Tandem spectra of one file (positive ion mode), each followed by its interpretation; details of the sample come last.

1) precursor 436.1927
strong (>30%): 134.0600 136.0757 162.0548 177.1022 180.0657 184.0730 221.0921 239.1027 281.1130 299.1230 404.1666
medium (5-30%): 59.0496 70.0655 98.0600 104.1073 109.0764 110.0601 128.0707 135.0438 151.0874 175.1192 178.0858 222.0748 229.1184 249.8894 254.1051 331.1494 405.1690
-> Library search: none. No formula scored well. Precursor loses CH4O to 404.1666. Fragments with one fitting formula: 136.0757 C8H10NO+, 128.0707 C6H10NO2+, 110.0601 C6H8NO+, 109.0764 C6H9N2+, 104.1073 C5H14NO+, 98.0600 C5H8NO+, 70.0655 C4H8N+, 59.0496 C3H7O+. Retention time: 19 s.

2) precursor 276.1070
strong (>30%): 84.0445 [C4H6NO+] 126.0549 [C6H8NO2+] 138.0549 [C7H8NO2+]
medium (5-30%): 69.0337 [C4H5O+] 70.0654 [C4H8N+] 81.0335 [C5H5O+] 84.0809 [C5H10N+] 86.0966 [C5H12N+] 88.0394 [C3H6NO2+] 97.0285 [C5H5O2+] 98.0598 [C5H8NO+] 114.0661 127.0389 [C6H7O3+] 130.0863 [C6H12NO2+] 132.1019 [C6H14NO2+] 144.0655 [C6H10NO3+] 144.1019 [C7H14NO2+] 168.0654 [C8H10NO3+] 176.0820 186.0756 [C8H12NO4+ (loss of C3H6O3)] 210.1126 212.1279 230.1388 258.1074 258.1337
weak (<5%): 85.0288 [C4H5O2+] 96.0443 [C5H6NO+] 232.0716
-> [M+H-H2O]+ of C11H19NO8; best candidate, uncertain: N-Acetylmuramic Acid, CC(=O)NC1C(O)OC(CO)C(O)C1OC(C)C(=O)O. Likely class: Organooxygen compounds. Retention time: 22 s.
Ranked candidates: 0.69 N-Acetylmuramic Acid, CC(=O)NC1C(O)OC(CO)C(O)C1OC(C)C(=O)O as [M+H-H2O]+ | 0.17 CC(O)=NC1C2OCC(O2)C(O)C1OC(C)C(=O)O as [M+H]+ | 0.14 something else

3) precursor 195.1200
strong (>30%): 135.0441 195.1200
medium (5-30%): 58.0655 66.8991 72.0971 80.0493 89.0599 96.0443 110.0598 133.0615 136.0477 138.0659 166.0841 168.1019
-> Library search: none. No formula scored well. Retention time: 33 s.

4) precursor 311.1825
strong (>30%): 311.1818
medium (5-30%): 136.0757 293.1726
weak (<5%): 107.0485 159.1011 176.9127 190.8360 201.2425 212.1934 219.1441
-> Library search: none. No formula scored well. Precursor loses H2O to 293.1726. Fragments with one fitting formula: 136.0757 C8H10NO+. Retention time: 182 s.

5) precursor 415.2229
strong (>30%): 64.9307 72.0810 [C4H10N+] 138.8429 155.1868 159.8593 220.1336 [C13H18NO2+] 237.1601 [C13H21N2O2+] 239.1277 [C13H19O4+] 250.1436 [C14H20NO3+] 251.7593
-> Best ion formula, uncertain: C23H31N2O5+. Retention time: 207 s.

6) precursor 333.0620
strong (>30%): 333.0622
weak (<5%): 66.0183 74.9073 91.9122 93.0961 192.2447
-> Ion formula C12H14N4NaO4S+; adduct and structure open. This ion alone may not settle the call. Retention time: 219 s.

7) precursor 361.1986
strong (>30%): 361.1984 [C19H30NaO5+ (precursor)]
medium (5-30%): 137.0594 [C8H9O2+] 163.0756 [C10H11O2+] 177.0911 [C11H13O2+] 212.8704 286.7745 357.1848
-> Best ion formula, uncertain: C19H30NaO5+. Retention time: 282 s.

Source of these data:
Sample origin: Mus musculus
MS platform: Q Exactive
Study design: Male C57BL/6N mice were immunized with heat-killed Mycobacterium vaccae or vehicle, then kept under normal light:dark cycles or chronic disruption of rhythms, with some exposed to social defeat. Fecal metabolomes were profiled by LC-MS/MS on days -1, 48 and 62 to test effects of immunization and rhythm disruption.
This injection: method: C18 reverse phase, positive mode, Q Exactive; setting: chronic disruption of rhythms; material: feces; strain: C57BL/6N; latitude and longitude as deposited: 40.10 N, 107.25 W; social defeat: SD; treatment: heat-killed Mycobacterium vaccae immunization (vs vehicle); time: day 48
Title: ONR Primary - Stool
Keywords: GNPS, stool, sleep, metabolomics
